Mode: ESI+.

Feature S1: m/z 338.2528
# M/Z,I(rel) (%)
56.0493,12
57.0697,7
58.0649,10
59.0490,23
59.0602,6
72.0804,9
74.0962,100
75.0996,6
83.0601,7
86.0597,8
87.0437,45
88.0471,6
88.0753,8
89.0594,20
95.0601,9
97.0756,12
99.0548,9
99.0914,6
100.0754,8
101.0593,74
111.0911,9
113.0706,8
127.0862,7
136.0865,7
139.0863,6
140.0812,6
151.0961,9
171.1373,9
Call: The ion is C16H36NO6+. This scan alone may not settle the call. Observed at 4.0 min.
Assigned peaks: 57.0697 C4H9+ | 59.0490 C3H7O+ | 87.0437 C4H7O2+ | 89.0594 C4H9O2+ | 101.0593 C5H9O2+ | 151.0961 C6H15O4+ | 171.1373 C10H19O2+

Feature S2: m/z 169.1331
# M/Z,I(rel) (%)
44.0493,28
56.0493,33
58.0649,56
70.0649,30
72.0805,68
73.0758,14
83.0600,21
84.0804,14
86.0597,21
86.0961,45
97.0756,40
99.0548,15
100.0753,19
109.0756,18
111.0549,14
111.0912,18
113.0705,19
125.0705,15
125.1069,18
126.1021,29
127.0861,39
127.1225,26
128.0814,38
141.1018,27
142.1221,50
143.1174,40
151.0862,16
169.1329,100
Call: Tentative composition C9H17N2O+. Observed at 4.0 min.
Assigned peaks: 44.0493 C2H6N+ | 56.0493 C3H6N+ | 58.0649 C3H8N+ | 70.0649 C4H8N+ loss of C5H9NO | 72.0805 C4H10N+ loss of C5H7NO | 73.0758 C3H9N2+ loss of C6H8O | 83.0600 C4H7N2+ loss of C5H10O | 84.0804 C5H10N+ loss of C4H7NO | 86.0597 C4H8NO+ loss of C5H9N | 86.0961 C5H12N+ loss of C4H5NO | 97.0756 C5H9N2+ loss of C4H8O | 99.0548 C4H7N2O+ loss of C5H10 | 100.0753 C5H10NO+ loss of C4H7N | 109.0756 C6H9N2+ loss of C3H8O | 111.0549 C5H7N2O+ loss of C4H10 | 111.0912 C6H11N2+ loss of C3H6O | 113.0705 C5H9N2O+ loss of C4H8 | 125.0705 C6H9N2O+ loss of C3H8 | 125.1069 C7H13N2+ loss of C2H4O | 127.0861 C6H11N2O+ loss of C3H6 | 127.1225 C7H15N2+ loss of C2H2O | 141.1018 C7H13N2O+ loss of C2H4 | 142.1221 C8H16NO+ loss of HCN | 143.1174 C7H15N2O+ loss of C2H2 | 169.1329 C9H17N2O+ precursor

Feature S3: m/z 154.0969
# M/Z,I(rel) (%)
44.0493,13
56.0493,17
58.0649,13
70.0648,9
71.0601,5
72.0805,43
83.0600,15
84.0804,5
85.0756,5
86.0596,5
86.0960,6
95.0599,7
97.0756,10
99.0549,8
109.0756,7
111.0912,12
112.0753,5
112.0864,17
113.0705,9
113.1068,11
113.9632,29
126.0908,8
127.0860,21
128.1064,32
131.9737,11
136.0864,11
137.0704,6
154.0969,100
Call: Likely formula C7H11N3O ([M+H]+, ion C7H12N3O+). Observed at 4.0 min.
Assigned peaks: 44.0493 C2H6N+ | 56.0493 C3H6N+ loss of C4H6N2O | 58.0649 C3H8N+ loss of C4H4N2O | 70.0648 C4H8N+ loss of C3H4N2O | 71.0601 C3H7N2+ loss of C4H5NO | 72.0805 C4H10N+ loss of C3H2N2O | 83.0600 C4H7N2+ loss of C3H5NO | 84.0804 C5H10N+ loss of C2H2N2O | 85.0756 C4H9N2+ loss of C3H3NO | 86.0596 C4H8NO+ loss of C3H4N2 | 86.0960 C5H12N+ loss of C2N2O | 95.0599 C5H7N2+ loss of C2H5NO | 97.0756 C5H9N2+ loss of C2H3NO | 99.0549 C4H7N2O+ loss of C3H5N | 109.0756 C6H9N2+ loss of CH3NO | 111.0912 C6H11N2+ loss of HNCO | 112.0753 C6H10NO+ loss of CH2N2 | 112.0864 C5H10N3+ loss of C2H2O | 113.0705 C5H9N2O+ loss of C2H3N | 127.0860 C6H11N2O+ loss of HCN | 136.0864 C7H10N3+ loss of H2O | 137.0704 C7H9N2O+ loss of NH3 | 154.0969 C7H12N3O+ precursor

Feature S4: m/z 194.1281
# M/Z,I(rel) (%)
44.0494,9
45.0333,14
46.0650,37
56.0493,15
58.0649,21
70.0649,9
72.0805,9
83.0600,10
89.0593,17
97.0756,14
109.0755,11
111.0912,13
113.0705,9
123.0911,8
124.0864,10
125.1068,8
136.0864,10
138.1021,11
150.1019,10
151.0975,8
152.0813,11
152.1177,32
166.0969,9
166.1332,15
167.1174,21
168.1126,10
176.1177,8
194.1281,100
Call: Tentative composition C10H16N3O+. Possibly formed in the source. Observed at 4.0 min.
Assigned peaks: 44.0494 C2H6N+ | 45.0333 C2H5O+ | 46.0650 C2H8N+ | 56.0493 C3H6N+ | 58.0649 C3H8N+ | 70.0649 C4H8N+ | 72.0805 C4H10N+ | 83.0600 C4H7N2+ | 97.0756 C5H9N2+ loss of C5H7NO | 109.0755 C6H9N2+ loss of C4H7NO | 111.0912 C6H11N2+ loss of C4H5NO | 113.0705 C5H9N2O+ loss of C5H7N | 123.0911 C7H11N2+ loss of C3H5NO | 124.0864 C6H10N3+ loss of C4H6O | 125.1068 C7H13N2+ loss of C3H3NO | 136.0864 C7H10N3+ loss of C3H6O | 138.1021 C7H12N3+ loss of C3H4O | 150.1019 C8H12N3+ loss of C2H4O | 152.0813 C7H10N3O+ loss of C3H6 | 152.1177 C8H14N3+ loss of C2H2O | 166.0969 C8H12N3O+ loss of C2H4 | 166.1332 C9H16N3+ loss of CO | 167.1174 C9H15N2O+ loss of HCN | 168.1126 C8H14N3O+ loss of C2H2 | 176.1177 C10H14N3+ loss of H2O | 194.1281 C10H16N3O+ precursor

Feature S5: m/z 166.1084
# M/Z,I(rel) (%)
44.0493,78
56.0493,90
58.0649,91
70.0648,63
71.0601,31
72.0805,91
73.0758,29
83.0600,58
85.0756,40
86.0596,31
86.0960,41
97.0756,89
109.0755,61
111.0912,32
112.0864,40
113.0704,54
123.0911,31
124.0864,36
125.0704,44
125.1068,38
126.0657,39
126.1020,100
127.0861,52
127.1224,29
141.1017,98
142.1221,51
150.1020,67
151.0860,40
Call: Fragments with one fitting formula: 151.0860 C8H11N2O+, 127.1224 C7H15N2+, 127.0861 C6H11N2O+, 125.1068 C7H13N2+, 125.0704 C6H9N2O+, 124.0864 C6H10N3+, 123.0911 C7H11N2+, 113.0704 C5H9N2O+, 112.0864 C5H10N3+, 111.0912 C6H11N2+, 109.0755 C6H9N2+, 97.0756 C5H9N2+, 86.0960 C5H12N+, 85.0756 C4H9N2+, 83.0600 C4H7N2+, 73.0758 C3H9N2+, 72.0805 C4H10N+, 71.0601 C3H7N2+, 58.0649 C3H8N+, 44.0493 C2H6N+. Commonly read as 86.0960 (leucine or isoleucine immonium), though other structures fit. Observed at 4.0 min.

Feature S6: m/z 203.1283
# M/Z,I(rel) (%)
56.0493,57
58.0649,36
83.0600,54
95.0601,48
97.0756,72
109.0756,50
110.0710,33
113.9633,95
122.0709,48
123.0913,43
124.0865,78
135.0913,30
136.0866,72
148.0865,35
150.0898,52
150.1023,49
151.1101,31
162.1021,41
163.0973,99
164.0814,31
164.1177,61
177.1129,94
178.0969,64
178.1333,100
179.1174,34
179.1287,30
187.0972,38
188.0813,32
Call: Tentative composition C11H15N4+. Another ion of the same compound would help confirm this. Observed at 4.1 min.
Assigned peaks: 56.0493 C3H6N+ | 58.0649 C3H8N+ | 83.0600 C4H7N2+ | 95.0601 C5H7N2+ | 97.0756 C5H9N2+ | 109.0756 C6H9N2+ loss of C5H6N2 | 110.0710 C5H8N3+ loss of C6H7N | 122.0709 C6H8N3+ loss of C5H7N | 123.0913 C7H11N2+ loss of C4H4N2 | 124.0865 C6H10N3+ loss of C5H5N | 135.0913 C8H11N2+ loss of C3H4N2 | 136.0866 C7H10N3+ loss of C4H5N | 148.0865 C8H10N3+ loss of C3H5N | 150.0898 C7H10N4+• | 150.1023 C8H12N3+ loss of C3H3N | 151.1101 C8H13N3+• | 162.1021 C9H12N3+ loss of C2H3N | 163.0973 C8H11N4+ loss of C3H4 | 164.1177 C9H14N3+ loss of C2HN | 187.0972 C10H11N4+ loss of CH4

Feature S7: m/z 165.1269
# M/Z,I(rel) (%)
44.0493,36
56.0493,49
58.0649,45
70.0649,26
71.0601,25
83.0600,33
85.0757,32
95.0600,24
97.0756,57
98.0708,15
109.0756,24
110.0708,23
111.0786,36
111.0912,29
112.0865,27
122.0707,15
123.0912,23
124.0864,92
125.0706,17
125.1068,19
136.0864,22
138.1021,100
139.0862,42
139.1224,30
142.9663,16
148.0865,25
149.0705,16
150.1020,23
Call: Fragments with one fitting formula: 150.1020 C8H12N3+, 138.1021 C7H12N3+, 136.0864 C7H10N3+, 125.1068 C7H13N2+, 124.0864 C6H10N3+, 123.0912 C7H11N2+, 122.0707 C6H8N3+, 112.0865 C5H10N3+, 111.0912 C6H11N2+, 110.0708 C5H8N3+, 109.0756 C6H9N2+, 98.0708 C4H8N3+, 97.0756 C5H9N2+, 95.0600 C5H7N2+. Commonly read as 110.0708 (histidine immonium), though other structures fit. Observed at 4.1 min.

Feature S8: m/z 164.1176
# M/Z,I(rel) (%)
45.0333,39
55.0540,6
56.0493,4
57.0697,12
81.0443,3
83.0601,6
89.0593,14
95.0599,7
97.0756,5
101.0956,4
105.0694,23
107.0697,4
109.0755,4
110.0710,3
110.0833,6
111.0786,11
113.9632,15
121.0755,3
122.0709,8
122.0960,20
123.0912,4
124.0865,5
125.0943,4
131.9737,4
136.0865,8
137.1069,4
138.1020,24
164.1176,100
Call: Tentative composition C9H14N3+. This scan alone may not settle the call. Observed at 4.1 min.
Assigned peaks: 55.0540 C4H7+ | 56.0493 C3H6N+ | 57.0697 C4H9+ | 81.0443 C4H5N2+ loss of C5H9N | 83.0601 C4H7N2+ loss of C5H7N | 95.0599 C5H7N2+ loss of C4H7N | 97.0756 C5H9N2+ loss of C4H5N | 105.0694 C8H9+ loss of CH5N3 | 109.0755 C6H9N2+ loss of C3H5N | 110.0710 C5H8N3+ loss of C4H6 | 121.0755 C7H9N2+ loss of C2H5N | 122.0709 C6H8N3+ loss of C3H6 | 122.0960 C8H12N+ loss of CH2N2 | 123.0912 C7H11N2+ loss of C2H3N | 124.0865 C6H10N3+ loss of C3H4 | 136.0865 C7H10N3+ loss of C2H4 | 137.1069 C8H13N2+ loss of HCN | 138.1020 C7H12N3+ loss of C2H2 | 164.1176 C9H14N3+ precursor

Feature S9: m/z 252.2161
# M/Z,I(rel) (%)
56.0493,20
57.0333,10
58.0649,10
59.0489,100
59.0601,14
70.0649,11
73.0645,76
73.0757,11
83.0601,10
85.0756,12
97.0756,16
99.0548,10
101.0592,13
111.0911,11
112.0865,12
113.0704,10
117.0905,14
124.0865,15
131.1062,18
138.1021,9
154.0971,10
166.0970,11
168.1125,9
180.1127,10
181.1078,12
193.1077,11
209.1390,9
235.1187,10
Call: Likely formula C12H26O4 ([M+NH4]+, ion C12H30NO4+). Likely class: Organooxygen compounds. This scan alone may not settle the call. Observed at 4.2 min.
Assigned peaks: 57.0333 C3H5O+ | 59.0489 C3H7O+ | 73.0645 C4H9O+ | 101.0592 C5H9O2+ | 117.0905 C6H13O2+ | 131.1062 C7H15O2+

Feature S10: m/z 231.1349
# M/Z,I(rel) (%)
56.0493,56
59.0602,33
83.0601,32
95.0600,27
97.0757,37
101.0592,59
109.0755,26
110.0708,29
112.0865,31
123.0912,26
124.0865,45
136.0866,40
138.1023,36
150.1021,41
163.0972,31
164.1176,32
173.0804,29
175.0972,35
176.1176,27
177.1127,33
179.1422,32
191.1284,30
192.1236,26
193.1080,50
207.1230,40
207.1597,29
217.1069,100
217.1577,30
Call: Fragments with one fitting formula: 173.0804 C8H13O4+, 164.1176 C9H14N3+, 163.0972 C8H11N4+, 150.1021 C8H12N3+, 138.1023 C7H12N3+, 136.0866 C7H10N3+, 124.0865 C6H10N3+, 123.0912 C7H11N2+, 112.0865 C5H10N3+, 110.0708 C5H8N3+, 109.0755 C6H9N2+, 101.0592 C5H9O2+, 97.0757 C5H9N2+, 95.0600 C5H7N2+, 83.0601 C4H7N2+, 59.0602 C2H7N2+, 56.0493 C3H6N+. Commonly read as 110.0708 (histidine immonium), though other structures fit. Observed at 4.2 min.

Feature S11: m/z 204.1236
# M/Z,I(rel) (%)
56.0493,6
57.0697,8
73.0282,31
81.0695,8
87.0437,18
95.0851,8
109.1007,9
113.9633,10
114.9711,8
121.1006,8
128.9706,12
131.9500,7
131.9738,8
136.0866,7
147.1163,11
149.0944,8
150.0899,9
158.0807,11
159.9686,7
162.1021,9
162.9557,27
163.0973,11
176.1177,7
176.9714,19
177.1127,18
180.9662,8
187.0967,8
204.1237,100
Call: Tentative composition C10H14N5+. This spectrum alone may not be enough to confirm it. Observed at 4.2 min.

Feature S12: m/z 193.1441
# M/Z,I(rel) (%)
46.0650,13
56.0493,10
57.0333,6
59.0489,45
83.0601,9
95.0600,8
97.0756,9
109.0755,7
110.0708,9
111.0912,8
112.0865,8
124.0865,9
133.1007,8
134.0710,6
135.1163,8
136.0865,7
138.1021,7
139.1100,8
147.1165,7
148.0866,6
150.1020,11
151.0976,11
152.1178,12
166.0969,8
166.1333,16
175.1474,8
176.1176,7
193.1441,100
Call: Likely formula C10H16N4 ([M+H]+, ion C10H17N4+). This scan alone may not settle the call. Observed at 4.2 min.
Assigned peaks: 46.0650 C2H8N+ | 56.0493 C3H6N+ | 83.0601 C4H7N2+ | 95.0600 C5H7N2+ loss of C5H10N2 | 97.0756 C5H9N2+ loss of C5H8N2 | 109.0755 C6H9N2+ loss of C4H8N2 | 110.0708 C5H8N3+ loss of C5H9N | 111.0912 C6H11N2+ loss of C4H6N2 | 112.0865 C5H10N3+ loss of C5H7N | 124.0865 C6H10N3+ loss of C4H7N | 134.0710 C7H8N3+ loss of C3H9N | 136.0865 C7H10N3+ loss of C3H7N | 138.1021 C7H12N3+ loss of C3H5N | 148.0866 C8H10N3+ loss of C2H7N | 150.1020 C8H12N3+ loss of C2H5N | 151.0976 C7H11N4+ loss of C3H6 | 152.1178 C8H14N3+ loss of C2H3N | 166.1333 C9H16N3+ loss of HCN | 176.1176 C10H14N3+ loss of NH3 | 193.1441 C10H17N4+ precursor

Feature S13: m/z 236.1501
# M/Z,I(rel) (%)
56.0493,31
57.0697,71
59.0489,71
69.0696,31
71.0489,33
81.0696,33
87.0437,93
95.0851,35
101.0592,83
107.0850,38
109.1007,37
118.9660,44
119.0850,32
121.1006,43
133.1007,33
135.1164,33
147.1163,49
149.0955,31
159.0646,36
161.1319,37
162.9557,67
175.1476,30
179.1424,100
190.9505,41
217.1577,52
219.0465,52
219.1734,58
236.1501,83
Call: Fragments with one fitting formula: 161.1319 C12H17+, 101.0592 C5H9O2+, 87.0437 C4H7O2+, 71.0489 C4H7O+, 69.0696 C5H9+, 59.0489 C3H7O+, 57.0697 C4H9+, 56.0493 C3H6N+. Observed at 4.2 min.

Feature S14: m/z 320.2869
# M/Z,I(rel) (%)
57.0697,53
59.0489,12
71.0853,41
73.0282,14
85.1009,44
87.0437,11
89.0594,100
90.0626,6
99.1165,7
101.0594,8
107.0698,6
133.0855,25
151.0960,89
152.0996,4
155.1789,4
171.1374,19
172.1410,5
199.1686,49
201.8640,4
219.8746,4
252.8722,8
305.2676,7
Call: [M+H]+ of C18H38O4; a weak lead is Triethylene Glycol Monododecyl Ether, CCCCCCCCCCCCOCCOCCOCCO or something close to it. The selected precursor is its M+1 isotope peak. Observed at 4.2 min.

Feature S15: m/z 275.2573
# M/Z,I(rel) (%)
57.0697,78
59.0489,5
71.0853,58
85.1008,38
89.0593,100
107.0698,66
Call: Likely 2-(2-dodecoxyethoxy)ethanol, CCCCCCCCCCCCOCCOCCO or a close isomer (C16H34O3, [M+H]+). Likely class: Organooxygen compounds. Observed at 4.2 min.
Possible structures for C16H34O3 [M+H]+ (probability): 2-(2-dodecoxyethoxy)ethanol, CCCCCCCCCCCCOCCOCCO (0.77) | not listed (0.23)
Assigned peaks: 57.0697 C4H9+ | 59.0489 C3H7O+ | 71.0853 C5H11+ | 85.1008 C6H13+ | 107.0698 C4H11O3+

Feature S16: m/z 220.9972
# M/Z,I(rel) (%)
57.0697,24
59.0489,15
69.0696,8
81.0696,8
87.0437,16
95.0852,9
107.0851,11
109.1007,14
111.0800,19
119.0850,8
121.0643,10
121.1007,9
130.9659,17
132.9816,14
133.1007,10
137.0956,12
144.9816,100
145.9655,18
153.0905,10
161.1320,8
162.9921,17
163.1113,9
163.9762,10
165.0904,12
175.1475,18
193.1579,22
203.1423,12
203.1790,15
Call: Precursor loses C2H5NO2 to 145.9655. Observed at 4.4 min.

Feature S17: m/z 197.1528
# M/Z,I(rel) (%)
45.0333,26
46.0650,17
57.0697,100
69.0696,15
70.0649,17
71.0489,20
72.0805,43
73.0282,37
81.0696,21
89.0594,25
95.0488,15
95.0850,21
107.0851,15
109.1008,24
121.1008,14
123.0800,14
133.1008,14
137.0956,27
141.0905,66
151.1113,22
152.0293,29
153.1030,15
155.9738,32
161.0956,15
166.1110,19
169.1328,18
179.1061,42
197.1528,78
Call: Precursor loses CH5N to 166.1110, C2H6O to 151.1113, C4H8 to 141.0905. Fragments with one fitting formula: 169.1328 C9H17N2O+, 151.1113 C10H15O+, 141.0905 C8H13O2+, 137.0956 C9H13O+, 123.0800 C8H11O+, 121.1008 C9H13+, 109.1008 C8H13+, 107.0851 C8H11+, 95.0850 C7H11+, 95.0488 C6H7O+, 89.0594 C4H9O2+, 81.0696 C6H9+, 73.0282 C3H5O2+, 71.0489 C4H7O+, 69.0696 C5H9+, 57.0697 C4H9+, 46.0650 C2H8N+, 45.0333 C2H5O+. Commonly read as 89.0594 (polyethylene glycol unit), though other structures fit. Observed at 4.4 min.

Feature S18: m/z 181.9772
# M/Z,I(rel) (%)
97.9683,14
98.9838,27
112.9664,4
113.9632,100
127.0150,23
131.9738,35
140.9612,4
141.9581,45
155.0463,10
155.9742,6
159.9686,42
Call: Likely inorganic or metal-containing ion. Observed at 4.4 min.

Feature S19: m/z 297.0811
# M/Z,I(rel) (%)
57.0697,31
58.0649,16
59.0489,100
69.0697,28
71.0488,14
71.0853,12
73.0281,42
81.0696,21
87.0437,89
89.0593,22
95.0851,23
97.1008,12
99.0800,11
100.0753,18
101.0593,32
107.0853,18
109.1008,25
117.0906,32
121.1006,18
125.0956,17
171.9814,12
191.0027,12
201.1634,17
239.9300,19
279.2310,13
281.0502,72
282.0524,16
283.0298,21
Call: Fragments with one fitting formula: 101.0593 C5H9O2+, 100.0753 C5H10NO+, 95.0851 C7H11+, 89.0593 C4H9O2+, 87.0437 C4H7O2+, 81.0696 C6H9+, 73.0281 C3H5O2+, 71.0853 C5H11+, 71.0488 C4H7O+, 69.0697 C5H9+, 59.0489 C3H7O+, 58.0649 C3H8N+, 57.0697 C4H9+. Commonly read as 89.0593 (polyethylene glycol unit), though other structures fit. Observed at 4.5 min.

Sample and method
Organism or sample type: Archangium primigenium
Acquired on: Orbitrap Fusion
Sample metadata: method: Orbitrap Fusion
Data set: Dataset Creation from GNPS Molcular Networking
